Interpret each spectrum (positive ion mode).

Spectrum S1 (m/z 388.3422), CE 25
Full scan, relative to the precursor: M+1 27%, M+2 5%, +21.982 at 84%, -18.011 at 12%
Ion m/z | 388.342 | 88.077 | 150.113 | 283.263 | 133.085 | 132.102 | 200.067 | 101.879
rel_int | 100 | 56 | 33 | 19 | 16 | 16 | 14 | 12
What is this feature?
Best ion formula, uncertain: C22H46NO4+. RT 130 s.
Peaks:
  388.342 C22H46NO4+ precursor
  150.113 C6H16NO3+
  132.102 C6H14NO2+
  88.077 C4H10NO+
Ranked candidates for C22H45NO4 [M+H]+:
  2-[bis(2-hydroxyethyl)amino]ethyl hexadecanoate, CCCCCCCCCCCCCCCC(=O)OCCN(CCO)CCO: 12%
  CCCCCCCCCCCCCCCC(=O)N(CCO)CCOCCO (in silico): 9%
  not listed: 79%

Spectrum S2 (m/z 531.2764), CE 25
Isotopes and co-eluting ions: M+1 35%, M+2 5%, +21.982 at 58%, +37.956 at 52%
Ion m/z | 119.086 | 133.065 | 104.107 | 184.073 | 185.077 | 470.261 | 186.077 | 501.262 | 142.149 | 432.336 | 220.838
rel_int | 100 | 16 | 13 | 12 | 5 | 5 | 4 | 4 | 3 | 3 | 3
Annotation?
Small ions: 119.086 C9H11+, 104.107 C5H14NO+. Tentative formulas, best first: C21H43N2O13+ 0.31. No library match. RT 131 s.

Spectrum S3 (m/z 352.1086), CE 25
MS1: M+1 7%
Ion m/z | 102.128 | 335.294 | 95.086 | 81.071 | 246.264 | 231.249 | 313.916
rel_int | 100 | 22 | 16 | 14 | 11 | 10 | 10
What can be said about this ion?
Tentative formulas, best first: C9H22NO13+ 0.61. Under C9H22NO13+: fragments: 95.086 C7H11+, 81.071 C6H9+. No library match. RT 131 s.

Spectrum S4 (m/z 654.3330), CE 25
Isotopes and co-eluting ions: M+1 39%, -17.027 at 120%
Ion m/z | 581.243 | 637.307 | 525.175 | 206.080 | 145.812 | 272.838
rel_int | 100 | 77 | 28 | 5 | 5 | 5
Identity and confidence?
Best ion formula, uncertain: C33H54NO8P2+. RT 132 s.

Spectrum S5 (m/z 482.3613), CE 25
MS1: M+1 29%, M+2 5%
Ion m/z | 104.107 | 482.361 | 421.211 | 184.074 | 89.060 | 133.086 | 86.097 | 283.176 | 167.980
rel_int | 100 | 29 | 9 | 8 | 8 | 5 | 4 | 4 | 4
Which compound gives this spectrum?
A weak lead: LPC O-16:0, C24H52NO6P, [M+H]+. RT 132 s.
Peaks:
  482.361 C24H53NO6P+ precursor
  184.074 C5H15NO4P+
  104.107 C5H14NO+
  86.097 C5H12N+

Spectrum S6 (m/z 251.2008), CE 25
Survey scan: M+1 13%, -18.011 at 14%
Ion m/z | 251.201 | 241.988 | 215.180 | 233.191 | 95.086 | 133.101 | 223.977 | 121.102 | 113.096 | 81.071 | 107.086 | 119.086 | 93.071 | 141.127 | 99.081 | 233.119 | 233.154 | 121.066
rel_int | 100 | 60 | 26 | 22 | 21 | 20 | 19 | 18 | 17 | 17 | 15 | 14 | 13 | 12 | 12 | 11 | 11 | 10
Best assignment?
Ion formula C16H27O2+; adduct and structure open. RT 132 s.
Peaks:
  251.201 C16H27O2+ precursor
  233.191 C16H25O+ loss of H2O
  215.180 C16H23+ loss of 2 H2O
  141.127 C9H17O+
  133.101 C10H13+
  121.102 C9H13+
  121.066 C8H9O+
  119.086 C9H11+
  113.096 C7H13O+
  107.086 C8H11+
  99.081 C6H11O+
  95.086 C7H11+
  93.071 C7H9+
  81.071 C6H9+

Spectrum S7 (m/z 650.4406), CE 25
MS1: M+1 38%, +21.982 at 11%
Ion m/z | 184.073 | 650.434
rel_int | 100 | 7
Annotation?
Likely the lipid PC 25:1;O (C33H64NO9P, [M+H]+). RT 133 s.
Peaks:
  184.073 C5H15NO4P+

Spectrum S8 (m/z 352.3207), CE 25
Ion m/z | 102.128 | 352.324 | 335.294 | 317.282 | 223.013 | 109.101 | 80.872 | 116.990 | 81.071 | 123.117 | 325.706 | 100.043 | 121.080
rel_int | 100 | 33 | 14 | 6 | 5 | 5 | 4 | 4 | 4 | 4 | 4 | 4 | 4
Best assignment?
Ion formula C22H42NO2+; adduct and structure open. This scan alone may not settle the call. The spectrum may be mixed. RT 135 s.
Peaks:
  352.324 C22H42NO2+ precursor
  123.117 C9H15+
  109.101 C8H13+
  102.128 C6H16N+
  81.071 C6H9+

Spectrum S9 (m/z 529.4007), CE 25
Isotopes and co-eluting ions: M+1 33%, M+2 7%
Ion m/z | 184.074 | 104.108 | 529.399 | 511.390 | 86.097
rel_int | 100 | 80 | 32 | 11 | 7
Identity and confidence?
Tentative formulas, best first: C32H53N2O4+ 0.90. If right, neutral C32H52N2O4, [M+H]+. Under C32H53N2O4+: main product ions: 104.108 C5H14NO+, 86.097 C5H12N+. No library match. RT 136 s.

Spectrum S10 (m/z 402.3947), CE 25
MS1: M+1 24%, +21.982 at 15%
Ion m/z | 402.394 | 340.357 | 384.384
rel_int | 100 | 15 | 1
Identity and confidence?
Ion formula C24H52NO3+; adduct and structure open. RT 136 s.

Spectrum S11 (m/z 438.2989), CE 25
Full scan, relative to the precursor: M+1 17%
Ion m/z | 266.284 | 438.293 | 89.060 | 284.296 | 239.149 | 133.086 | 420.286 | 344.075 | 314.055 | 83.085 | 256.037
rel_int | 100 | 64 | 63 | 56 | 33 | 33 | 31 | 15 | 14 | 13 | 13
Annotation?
Small ions: 133.086 C6H13O3+, 89.060 C4H9O2+. No confident formula. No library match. RT 136 s.

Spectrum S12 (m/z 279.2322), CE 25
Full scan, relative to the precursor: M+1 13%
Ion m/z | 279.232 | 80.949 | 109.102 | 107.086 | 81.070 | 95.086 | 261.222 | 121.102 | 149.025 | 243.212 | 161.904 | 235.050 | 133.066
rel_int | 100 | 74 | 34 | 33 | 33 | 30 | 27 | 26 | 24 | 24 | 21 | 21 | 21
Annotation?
Ion formula C18H31O2+; adduct and structure open. RT 136 s.
Peaks:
  279.232 C18H31O2+ precursor
  261.222 C18H29O+ loss of H2O
  243.212 C18H27+ loss of 2 H2O
  133.066 C9H9O+
  121.102 C9H13+
  109.102 C8H13+
  107.086 C8H11+
  95.086 C7H11+
  81.070 C6H9+

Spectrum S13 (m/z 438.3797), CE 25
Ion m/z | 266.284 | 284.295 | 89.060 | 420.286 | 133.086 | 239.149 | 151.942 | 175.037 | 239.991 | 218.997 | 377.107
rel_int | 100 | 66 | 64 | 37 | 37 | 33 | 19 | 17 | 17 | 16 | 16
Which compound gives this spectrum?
Best ion formula, uncertain: C23H52NO6+. This scan alone may not settle the call. The spectrum may be mixed. RT 137 s.

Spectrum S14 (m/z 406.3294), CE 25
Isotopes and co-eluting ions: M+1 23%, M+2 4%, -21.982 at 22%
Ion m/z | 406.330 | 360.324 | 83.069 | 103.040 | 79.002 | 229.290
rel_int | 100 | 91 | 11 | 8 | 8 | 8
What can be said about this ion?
Best ion formula, uncertain: C23H45NNaO3+. This scan alone may not settle the call. RT 138 s.

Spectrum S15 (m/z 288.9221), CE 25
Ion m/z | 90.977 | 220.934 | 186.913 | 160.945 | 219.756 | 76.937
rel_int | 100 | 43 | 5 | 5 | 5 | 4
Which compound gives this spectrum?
Likely inorganic or metal-containing ion. RT 138 s.

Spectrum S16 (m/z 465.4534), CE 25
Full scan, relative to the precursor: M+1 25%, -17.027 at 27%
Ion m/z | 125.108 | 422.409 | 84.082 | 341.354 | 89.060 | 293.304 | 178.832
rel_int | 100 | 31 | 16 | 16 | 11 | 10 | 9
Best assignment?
Small ions: 125.108 C7H13N2+, 89.060 C4H9O2+, 84.082 C5H10N+. No confident formula. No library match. RT 138 s.

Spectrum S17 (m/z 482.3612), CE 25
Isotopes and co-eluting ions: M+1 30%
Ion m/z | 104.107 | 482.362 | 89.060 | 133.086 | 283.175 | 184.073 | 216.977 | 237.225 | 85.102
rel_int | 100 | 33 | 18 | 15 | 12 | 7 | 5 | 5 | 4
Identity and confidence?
A weak lead: LPC O-16:0, C24H52NO6P, [M+H]+. RT 139 s.
Peaks:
  482.362 C24H53NO6P+ precursor
  184.073 C5H15NO4P+
  104.107 C5H14NO+
  85.102 C6H13+

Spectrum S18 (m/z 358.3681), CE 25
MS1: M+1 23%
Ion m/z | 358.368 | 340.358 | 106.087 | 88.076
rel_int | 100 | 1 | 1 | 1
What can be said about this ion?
Ion formula C22H48NO2+; adduct and structure open. RT 139 s.

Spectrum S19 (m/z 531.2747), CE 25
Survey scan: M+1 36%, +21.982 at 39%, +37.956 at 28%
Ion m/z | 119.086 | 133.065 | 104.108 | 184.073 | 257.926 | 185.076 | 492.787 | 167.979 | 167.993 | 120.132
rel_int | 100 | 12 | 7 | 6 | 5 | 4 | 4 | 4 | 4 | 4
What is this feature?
Small ions: 119.086 C9H11+, 104.108 C5H14NO+. No confident formula. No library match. RT 140 s.

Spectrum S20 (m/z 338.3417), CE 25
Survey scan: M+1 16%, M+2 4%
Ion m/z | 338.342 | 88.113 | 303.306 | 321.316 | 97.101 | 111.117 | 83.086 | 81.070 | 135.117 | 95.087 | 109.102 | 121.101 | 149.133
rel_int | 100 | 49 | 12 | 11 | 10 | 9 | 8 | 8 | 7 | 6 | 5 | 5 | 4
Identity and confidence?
Likely the lipid FA 22:1 amide (C22H43NO, [M+H]+). RT 141 s.
Peaks:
  338.342 C22H44NO+ precursor
  321.316 C22H41O+ loss of NH3
  303.306 C22H39+ loss of H2O + NH3
  149.133 C11H17+
  135.117 C10H15+
  121.101 C9H13+
  111.117 C8H15+
  109.102 C8H13+
  97.101 C7H13+
  95.087 C7H11+
  88.113 C5H14N+
  83.086 C6H11+
  81.070 C6H9+

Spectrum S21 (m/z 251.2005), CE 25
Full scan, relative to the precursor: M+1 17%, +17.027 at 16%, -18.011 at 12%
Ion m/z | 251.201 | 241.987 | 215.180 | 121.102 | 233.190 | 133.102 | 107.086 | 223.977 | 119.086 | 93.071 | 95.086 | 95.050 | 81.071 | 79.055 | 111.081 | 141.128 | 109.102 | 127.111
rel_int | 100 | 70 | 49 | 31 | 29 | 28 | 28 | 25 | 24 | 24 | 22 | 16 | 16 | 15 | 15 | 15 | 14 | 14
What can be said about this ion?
Ion formula C16H27O2+; adduct and structure open. RT 141 s.
Peaks:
  251.201 C16H27O2+ precursor
  215.180 C16H23+ loss of 2 H2O
  141.128 C9H17O+
  133.102 C10H13+
  127.111 C8H15O+
  121.102 C9H13+
  119.086 C9H11+
  111.081 C7H11O+
  109.102 C8H13+
  107.086 C8H11+
  95.086 C7H11+
  95.050 C6H7O+
  93.071 C7H9+
  81.071 C6H9+
  79.055 C6H7+

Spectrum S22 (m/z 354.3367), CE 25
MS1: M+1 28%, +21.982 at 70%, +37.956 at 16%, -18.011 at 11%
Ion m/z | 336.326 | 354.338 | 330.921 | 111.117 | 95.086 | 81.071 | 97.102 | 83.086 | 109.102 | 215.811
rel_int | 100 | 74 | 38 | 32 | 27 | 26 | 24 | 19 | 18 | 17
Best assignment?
Ion formula C22H44NO2+; adduct and structure open. RT 141 s.

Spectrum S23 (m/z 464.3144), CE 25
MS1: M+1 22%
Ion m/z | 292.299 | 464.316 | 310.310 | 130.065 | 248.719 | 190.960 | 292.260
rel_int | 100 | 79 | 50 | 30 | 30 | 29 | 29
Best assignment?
Ion formula C23H47NO6P+; adduct and structure open. This scan alone may not settle the call. RT 141 s.

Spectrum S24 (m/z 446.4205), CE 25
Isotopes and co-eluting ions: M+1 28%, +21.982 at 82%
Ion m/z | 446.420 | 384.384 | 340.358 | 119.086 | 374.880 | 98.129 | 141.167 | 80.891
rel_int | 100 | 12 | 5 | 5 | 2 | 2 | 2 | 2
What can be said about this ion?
Ion formula C26H56NO4+; adduct and structure open. RT 142 s.

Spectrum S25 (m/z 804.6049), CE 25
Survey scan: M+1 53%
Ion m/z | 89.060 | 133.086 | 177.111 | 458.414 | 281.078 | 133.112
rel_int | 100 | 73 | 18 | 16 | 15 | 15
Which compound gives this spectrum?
[M+NH4]+ of C40H82O14; a weak lead is CCCCCCCCCCCCCCOCCOCCOCCOCCOCCOCCOCCOCCOCCOCCOCCOCCOCCO or something close to it. This scan alone may not settle the call. RT 143 s.
Peaks:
  133.086 C6H13O3+
  89.060 C4H9O2+
Ranked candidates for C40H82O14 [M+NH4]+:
  CCCCCCCCCCCCCCOCCOCCOCCOCCOCCOCCOCCOCCOCCOCCOCCOCCOCCO: 54%
  not listed: 46%

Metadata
Acquired on: Thermo Q Exactive Orbitrap
Method: positive ion mode
Run type: pooled QC
Sample: sample source: Renal cancer cells (RCC4) Factor Value[Ion; chromatography: Reversed phase; ACQUITY UPLC CSH C18 (150 x 2.1mm,1.7um); material: Renal cancer cells (RCC4)
Data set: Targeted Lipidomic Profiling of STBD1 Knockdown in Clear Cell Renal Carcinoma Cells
